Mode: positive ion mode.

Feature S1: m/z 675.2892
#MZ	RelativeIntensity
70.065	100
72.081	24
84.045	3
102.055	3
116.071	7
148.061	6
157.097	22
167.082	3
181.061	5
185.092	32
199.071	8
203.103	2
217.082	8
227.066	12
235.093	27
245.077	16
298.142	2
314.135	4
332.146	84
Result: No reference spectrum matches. No formula scored well. Small ions: 157.097 C7H13N2O2+, 116.071 C5H10NO2+, 72.081 C4H10N+, 70.065 C4H8N+. Often a marker: 70.065 (proline immonium); isomers are possible. Observed at 1.4 min.

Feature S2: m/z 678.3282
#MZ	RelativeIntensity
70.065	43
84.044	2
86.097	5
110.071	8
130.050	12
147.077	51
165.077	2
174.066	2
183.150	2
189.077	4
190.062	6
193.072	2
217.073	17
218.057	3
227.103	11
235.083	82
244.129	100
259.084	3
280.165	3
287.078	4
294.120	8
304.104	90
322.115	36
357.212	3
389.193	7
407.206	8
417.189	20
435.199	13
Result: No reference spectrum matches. No formula scored well. Small ions: 147.077 C5H11N2O3+, 130.050 C5H8NO3+, 110.071 C5H8N3+, 70.065 C4H8N+. Often a marker: 70.065 (proline immonium); isomers are possible. Observed at 1.5 min.

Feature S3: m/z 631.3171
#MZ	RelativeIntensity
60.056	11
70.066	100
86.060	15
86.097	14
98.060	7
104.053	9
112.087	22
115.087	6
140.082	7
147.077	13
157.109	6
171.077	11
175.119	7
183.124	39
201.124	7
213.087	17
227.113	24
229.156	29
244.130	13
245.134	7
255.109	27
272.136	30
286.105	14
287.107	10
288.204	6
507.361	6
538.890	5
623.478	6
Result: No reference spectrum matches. No formula scored well. Small ions: 171.077 C7H11N2O3+, 147.077 C5H11N2O3+, 140.082 C6H10N3O+, 115.087 C5H11N2O+, 112.087 C5H10N3+, 98.060 C5H8NO+, 86.097 C5H12N+, 86.060 C4H8NO+, 70.066 C4H8N+. Often a marker: 70.066 (proline immonium); isomers are possible. Observed at 2.4 min.

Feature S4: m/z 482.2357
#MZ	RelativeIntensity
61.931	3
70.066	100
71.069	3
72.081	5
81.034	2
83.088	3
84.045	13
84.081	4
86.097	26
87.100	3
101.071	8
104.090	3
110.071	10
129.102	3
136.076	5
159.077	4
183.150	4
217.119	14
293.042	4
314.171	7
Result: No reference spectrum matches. Formula candidates: C19H36N3O11+ (score 0.14, explains 82%). Small ions: 110.071 C5H8N3+, 101.071 C4H9N2O+, 86.097 C5H12N+, 84.045 C4H6NO+, 72.081 C4H10N+, 70.066 C4H8N+. Often a marker: 86.097 (leucine or isoleucine immonium), 70.066 (proline immonium); isomers are possible. Observed at 3.0 min.

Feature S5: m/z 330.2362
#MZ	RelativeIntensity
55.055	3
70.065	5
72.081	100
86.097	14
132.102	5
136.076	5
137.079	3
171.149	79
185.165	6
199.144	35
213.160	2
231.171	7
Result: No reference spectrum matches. No formula scored well. Small ions: 86.097 C5H12N+, 72.081 C4H10N+. Observed at 3.2 min.

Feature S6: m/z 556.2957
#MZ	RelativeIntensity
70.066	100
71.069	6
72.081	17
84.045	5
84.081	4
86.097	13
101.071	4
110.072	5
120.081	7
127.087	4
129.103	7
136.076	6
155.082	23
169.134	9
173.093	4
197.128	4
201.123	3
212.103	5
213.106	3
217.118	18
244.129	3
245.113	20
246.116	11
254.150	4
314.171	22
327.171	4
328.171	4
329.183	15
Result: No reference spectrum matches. No formula scored well. Small ions: 169.134 C9H17N2O+, 155.082 C7H11N2O2+, 136.076 C8H10NO+, 129.103 C6H13N2O+, 120.081 C8H10N+, 86.097 C5H12N+, 72.081 C4H10N+, 70.066 C4H8N+. Often a marker: 70.066 (proline immonium); isomers are possible. Observed at 3.3 min.

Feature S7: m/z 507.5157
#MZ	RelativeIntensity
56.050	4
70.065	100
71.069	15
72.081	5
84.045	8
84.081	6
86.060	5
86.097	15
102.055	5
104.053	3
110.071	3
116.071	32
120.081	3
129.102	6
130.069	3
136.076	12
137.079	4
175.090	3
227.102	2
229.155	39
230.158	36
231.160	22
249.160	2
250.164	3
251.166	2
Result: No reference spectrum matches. No formula scored well. Small ions: 136.076 C8H10NO+, 116.071 C5H10NO2+, 102.055 C4H8NO2+, 86.097 C5H12N+, 84.081 C5H10N+, 84.045 C4H6NO+, 70.065 C4H8N+. Often a marker: 86.097 (leucine or isoleucine immonium), 70.065 (proline immonium); isomers are possible. Observed at 4.8 min.

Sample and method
Acquired on: Q Exactive
Study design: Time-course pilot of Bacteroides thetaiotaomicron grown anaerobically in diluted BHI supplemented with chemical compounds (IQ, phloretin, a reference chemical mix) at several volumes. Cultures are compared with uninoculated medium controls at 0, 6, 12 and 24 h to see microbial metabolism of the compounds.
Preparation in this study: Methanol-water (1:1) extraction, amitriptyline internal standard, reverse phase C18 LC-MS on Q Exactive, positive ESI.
Sample: treatment: phloretin; medium: diluted BHI; method: C18 reverse phase, positive ESI, Q Exactive; time: 6 h; setting: anaerobic; extract: methanol-water (1:1); run type: medium control
Data set: Bacteroides thetaiotaomicron
